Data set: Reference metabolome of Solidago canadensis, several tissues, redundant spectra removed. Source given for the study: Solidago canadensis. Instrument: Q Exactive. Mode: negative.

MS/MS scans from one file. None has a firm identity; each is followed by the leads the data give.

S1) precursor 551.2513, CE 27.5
{"peaks": [[347.187, 1000, "C20H27O5-"], [329.176, 713, "C20H25O4-"], [59.013, 424], [243.139, 287, "C16H19O2-"], [193.050, 214, "C10H9O4-"], [285.186, 204, "C19H25O2-"], [71.013, 196], [101.023, 187], [73.028, 155], [134.037, 132, "C8H6O2-•"], [348.191, 129], [311.165, 127, "C20H23O3-"], [371.188, 117, "C22H27O5-"], [343.192, 106, "C21H27O4-"], [241.124, 101, "C16H17O2-"], [85.029, 85], [330.180, 79], [113.024, 64, "C5H5O3-"]]}
ID: Likely formula C28H40O11 ([M-H]-, ion C28H39O11-).

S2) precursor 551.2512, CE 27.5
{"peaks": [[347.187, 1000, "C20H27O5-"], [59.013, 321], [193.050, 175, "C10H9O4-"], [455.230, 145, "C23H35O9- (loss of C5H4O2)"], [371.187, 123, "C22H27O5-"], [348.191, 118], [95.013, 106], [361.202, 95, "C21H29O5-"], [134.037, 93], [329.176, 91, "C20H25O4-"], [263.072, 89, "C17H11O3-"], [71.013, 82], [455.731, 72], [371.116, 63], [389.198, 55, "C22H29O6-"], [178.027, 54], [85.029, 51], [113.024, 48]]}
ID: Likely formula C28H40O11 ([M-H]-, ion C28H39O11-).

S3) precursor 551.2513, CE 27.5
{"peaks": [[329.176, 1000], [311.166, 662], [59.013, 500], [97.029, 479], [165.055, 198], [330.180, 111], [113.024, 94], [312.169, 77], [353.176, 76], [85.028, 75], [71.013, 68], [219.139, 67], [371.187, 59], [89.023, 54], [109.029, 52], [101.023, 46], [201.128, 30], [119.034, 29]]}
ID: Candidate ion formulas, none certain: C29H35N4O7- (100% of fragment height).

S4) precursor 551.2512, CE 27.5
{"peaks": [[347.187, 1000, "C20H27O5-"], [59.013, 321], [193.050, 175, "C10H9O4-"], [455.230, 145, "C23H35O9- (loss of C5H4O2)"], [371.187, 123, "C22H27O5-"], [348.191, 118], [95.013, 106], [361.202, 95, "C21H29O5-"], [134.037, 93], [329.176, 91, "C20H25O4-"], [263.072, 89, "C17H11O3-"], [71.013, 82], [455.731, 72], [371.116, 63], [389.198, 55, "C22H29O6-"], [178.027, 54], [85.029, 51], [113.024, 48]]}
ID: Likely formula C28H40O11 ([M-H]-, ion C28H39O11-).

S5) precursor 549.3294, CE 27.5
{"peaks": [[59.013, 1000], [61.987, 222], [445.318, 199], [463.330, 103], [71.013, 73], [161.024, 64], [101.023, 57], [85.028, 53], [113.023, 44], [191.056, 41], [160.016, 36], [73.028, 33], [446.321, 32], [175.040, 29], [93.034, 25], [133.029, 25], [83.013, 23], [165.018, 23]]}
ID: Losses from the precursor: C3H2O3 to 463.330. Candidate ion formulas, none certain: C28H45N4O7- (88% of fragment height).

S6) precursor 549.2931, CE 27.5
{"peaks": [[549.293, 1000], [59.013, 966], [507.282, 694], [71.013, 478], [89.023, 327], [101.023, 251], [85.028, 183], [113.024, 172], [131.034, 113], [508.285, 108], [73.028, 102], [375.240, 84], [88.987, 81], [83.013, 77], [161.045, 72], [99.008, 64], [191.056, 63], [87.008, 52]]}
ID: Losses from the precursor: C2H2O to 507.282. Candidate ion formulas, none certain: C27H41N4O8- (92% of fragment height).

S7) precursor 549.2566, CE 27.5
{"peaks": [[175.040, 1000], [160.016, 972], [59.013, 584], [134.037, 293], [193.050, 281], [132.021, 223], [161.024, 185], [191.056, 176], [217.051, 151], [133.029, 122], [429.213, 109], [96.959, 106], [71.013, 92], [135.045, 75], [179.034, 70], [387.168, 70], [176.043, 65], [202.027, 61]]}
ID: Candidate ion formulas, none certain: C26H37N4O9- (93% of fragment height).

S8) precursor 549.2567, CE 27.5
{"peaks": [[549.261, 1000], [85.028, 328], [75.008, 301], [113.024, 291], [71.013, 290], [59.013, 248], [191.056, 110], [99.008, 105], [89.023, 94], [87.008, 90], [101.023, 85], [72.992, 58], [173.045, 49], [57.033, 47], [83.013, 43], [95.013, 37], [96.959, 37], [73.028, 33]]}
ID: Candidate ion formulas, none certain: C26H37N4O9- (93% of fragment height).

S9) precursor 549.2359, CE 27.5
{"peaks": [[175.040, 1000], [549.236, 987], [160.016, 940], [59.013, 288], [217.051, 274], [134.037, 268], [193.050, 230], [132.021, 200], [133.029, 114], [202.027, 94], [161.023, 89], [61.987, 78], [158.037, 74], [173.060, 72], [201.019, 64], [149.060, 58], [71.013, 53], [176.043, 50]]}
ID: Candidate ion formulas, none certain: C29H33N4O7- (90% of fragment height).

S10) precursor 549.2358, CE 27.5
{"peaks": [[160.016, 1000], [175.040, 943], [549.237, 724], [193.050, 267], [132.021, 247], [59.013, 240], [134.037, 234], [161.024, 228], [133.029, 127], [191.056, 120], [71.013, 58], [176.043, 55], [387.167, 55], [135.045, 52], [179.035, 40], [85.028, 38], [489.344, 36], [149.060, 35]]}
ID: Candidate ion formulas, none certain: C29H33N4O7- (89% of fragment height).

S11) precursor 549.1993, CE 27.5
{"peaks": [[161.024, 1000, "C9H5O3-"], [387.167, 725, "C18H27O9-"], [59.013, 545], [549.199, 535, "precursor"], [133.029, 276, "C8H5O2-"], [71.013, 201], [89.023, 179], [101.024, 142], [191.056, 98, "C7H11O6-"], [207.102, 94, "C12H15O3-"], [113.024, 93], [505.266, 80], [85.028, 73], [388.171, 71], [135.045, 63, "C8H7O2-"], [88.987, 55], [87.008, 54], [119.034, 52, "C4H7O4-"]]}
ID: Ion formula probably C27H33O12-. This spectrum alone may not be enough to confirm it.

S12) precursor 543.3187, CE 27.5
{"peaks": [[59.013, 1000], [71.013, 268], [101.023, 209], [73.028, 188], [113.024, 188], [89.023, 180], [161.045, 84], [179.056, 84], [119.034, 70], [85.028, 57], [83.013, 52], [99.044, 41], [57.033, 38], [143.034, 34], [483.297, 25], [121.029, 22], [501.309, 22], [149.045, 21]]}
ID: Candidate ion formulas, none certain: C29H43N4O6- (100% of fragment height).

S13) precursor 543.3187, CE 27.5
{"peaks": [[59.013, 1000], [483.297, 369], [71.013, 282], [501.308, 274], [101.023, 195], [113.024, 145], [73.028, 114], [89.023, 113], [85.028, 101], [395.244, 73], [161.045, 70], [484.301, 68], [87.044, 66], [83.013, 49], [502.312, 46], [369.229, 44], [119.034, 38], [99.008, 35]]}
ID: Losses from the precursor: C2H2O to 501.308, C2H4O2 to 483.297. Candidate ion formulas, none certain: C29H43N4O6- (93% of fragment height).

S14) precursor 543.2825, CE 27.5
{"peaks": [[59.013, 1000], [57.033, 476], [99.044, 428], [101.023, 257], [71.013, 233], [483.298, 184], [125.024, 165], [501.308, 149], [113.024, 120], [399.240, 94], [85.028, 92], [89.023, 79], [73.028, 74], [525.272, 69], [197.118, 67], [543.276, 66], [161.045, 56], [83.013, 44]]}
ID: Ion formula probably C27H43O11-. This spectrum alone may not be enough to confirm it.

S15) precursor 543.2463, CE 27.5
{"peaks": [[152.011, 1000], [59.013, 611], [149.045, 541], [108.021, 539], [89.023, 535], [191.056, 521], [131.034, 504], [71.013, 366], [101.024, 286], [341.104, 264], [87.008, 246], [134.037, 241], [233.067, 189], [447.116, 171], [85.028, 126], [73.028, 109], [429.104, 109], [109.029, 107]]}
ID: Fragments with one fitting formula: 108.021 C4H2N3O-. Candidate ion formulas, none certain: C27H35N4O8- (90% of fragment height).

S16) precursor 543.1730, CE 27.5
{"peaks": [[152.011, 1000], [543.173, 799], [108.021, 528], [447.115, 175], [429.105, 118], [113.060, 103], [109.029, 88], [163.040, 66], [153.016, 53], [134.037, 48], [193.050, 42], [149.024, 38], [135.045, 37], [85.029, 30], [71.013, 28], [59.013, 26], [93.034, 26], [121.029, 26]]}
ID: Fragments with one fitting formula: 108.021 C4H2N3O-. Candidate ion formulas, none certain: C25H27N4O10- (95% of fragment height).

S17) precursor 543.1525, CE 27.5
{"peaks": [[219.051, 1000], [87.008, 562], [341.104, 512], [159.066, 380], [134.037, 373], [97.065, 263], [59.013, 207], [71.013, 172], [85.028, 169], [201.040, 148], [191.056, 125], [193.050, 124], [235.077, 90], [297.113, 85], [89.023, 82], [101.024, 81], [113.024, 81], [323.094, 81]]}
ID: Candidate ion formulas, none certain: C28H23N4O8- (100% of fragment height).

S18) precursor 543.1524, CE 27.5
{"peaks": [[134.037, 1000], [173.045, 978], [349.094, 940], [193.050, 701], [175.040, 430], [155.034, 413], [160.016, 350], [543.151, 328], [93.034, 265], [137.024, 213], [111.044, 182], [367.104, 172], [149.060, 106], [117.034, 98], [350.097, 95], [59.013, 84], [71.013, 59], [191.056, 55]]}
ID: Candidate ion formulas, none certain: C28H23N4O8- (98% of fragment height).

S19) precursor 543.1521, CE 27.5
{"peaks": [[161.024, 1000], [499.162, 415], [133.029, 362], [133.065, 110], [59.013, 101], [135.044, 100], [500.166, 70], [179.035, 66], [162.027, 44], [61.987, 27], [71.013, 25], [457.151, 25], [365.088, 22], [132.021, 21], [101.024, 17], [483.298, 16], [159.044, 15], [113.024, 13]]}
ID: Losses from the precursor: CO2 to 499.162. Candidate ion formulas, none certain: C28H23N4O8- (84% of fragment height).

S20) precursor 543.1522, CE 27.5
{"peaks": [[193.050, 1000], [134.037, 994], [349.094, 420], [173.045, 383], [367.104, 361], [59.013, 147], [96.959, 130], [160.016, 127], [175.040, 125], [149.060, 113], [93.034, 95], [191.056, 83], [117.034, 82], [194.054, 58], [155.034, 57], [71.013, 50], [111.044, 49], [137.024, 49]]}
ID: Candidate ion formulas, none certain: C28H23N4O8- (93% of fragment height).

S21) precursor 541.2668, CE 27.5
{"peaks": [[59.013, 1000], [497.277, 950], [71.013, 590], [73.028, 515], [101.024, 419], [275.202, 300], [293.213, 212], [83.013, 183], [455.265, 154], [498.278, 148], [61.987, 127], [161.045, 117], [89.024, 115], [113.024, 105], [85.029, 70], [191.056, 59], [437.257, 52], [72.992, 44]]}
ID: Losses from the precursor: CO2 to 497.277. Candidate ion formulas, none certain: C28H37N4O7- (89% of fragment height).

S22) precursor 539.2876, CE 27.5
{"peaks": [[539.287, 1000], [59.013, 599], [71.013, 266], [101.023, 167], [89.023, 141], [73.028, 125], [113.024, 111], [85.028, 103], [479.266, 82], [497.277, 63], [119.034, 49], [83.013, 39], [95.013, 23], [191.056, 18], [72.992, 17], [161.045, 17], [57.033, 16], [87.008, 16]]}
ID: Losses from the precursor: C2H2O to 497.277, C2H4O2 to 479.266. Candidate ion formulas, none certain: C29H39N4O6- (93% of fragment height).

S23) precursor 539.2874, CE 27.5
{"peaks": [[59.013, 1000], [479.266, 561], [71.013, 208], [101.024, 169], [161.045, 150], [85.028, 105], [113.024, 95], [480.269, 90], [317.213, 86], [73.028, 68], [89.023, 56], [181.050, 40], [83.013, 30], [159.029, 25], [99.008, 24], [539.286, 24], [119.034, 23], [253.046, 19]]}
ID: Losses from the precursor: C2H4O2 to 479.266. Candidate ion formulas, none certain: C29H39N4O6- (93% of fragment height).

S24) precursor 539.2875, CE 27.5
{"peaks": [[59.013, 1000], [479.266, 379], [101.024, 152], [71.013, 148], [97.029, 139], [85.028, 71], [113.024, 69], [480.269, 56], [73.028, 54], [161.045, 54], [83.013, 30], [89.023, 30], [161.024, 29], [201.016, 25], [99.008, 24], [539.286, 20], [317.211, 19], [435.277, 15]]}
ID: Losses from the precursor: C2H4O2 to 479.266. Candidate ion formulas, none certain: C29H39N4O6- (96% of fragment height).

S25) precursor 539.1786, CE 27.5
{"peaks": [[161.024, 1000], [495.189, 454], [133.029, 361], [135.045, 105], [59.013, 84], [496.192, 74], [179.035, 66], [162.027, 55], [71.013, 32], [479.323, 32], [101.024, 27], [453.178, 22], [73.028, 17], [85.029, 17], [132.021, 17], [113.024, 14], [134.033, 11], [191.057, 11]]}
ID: Losses from the precursor: CO2 to 495.189. Candidate ion formulas, none certain: C26H27N4O9- (85% of fragment height).
